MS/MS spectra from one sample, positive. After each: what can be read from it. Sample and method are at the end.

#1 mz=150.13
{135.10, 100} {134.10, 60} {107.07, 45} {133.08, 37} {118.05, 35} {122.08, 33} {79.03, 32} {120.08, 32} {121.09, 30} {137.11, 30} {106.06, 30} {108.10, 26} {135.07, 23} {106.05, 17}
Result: Ion formula probably C10H16N+. Elutes at 705 s.

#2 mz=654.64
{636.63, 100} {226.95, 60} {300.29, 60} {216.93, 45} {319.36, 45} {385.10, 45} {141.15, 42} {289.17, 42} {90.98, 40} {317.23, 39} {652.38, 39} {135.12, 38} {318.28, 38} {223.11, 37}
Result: A weak lead: Cer 41:0;O3, C41H83NO4, [M+H]+. Elutes at 721 s.

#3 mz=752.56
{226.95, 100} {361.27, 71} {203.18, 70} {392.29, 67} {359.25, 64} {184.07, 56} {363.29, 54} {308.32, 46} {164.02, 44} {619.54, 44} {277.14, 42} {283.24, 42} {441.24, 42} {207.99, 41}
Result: Ion formula probably C43H79NO7P+. Elutes at 721 s.

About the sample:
Organism listed for the study: Bryozoan and Tunicates
Acquired on: maXis
Study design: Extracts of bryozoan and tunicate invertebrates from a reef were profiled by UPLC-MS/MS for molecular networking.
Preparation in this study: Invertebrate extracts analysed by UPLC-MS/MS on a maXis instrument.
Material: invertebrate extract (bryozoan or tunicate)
Method: UPLC-MS/MS, maXis
Project: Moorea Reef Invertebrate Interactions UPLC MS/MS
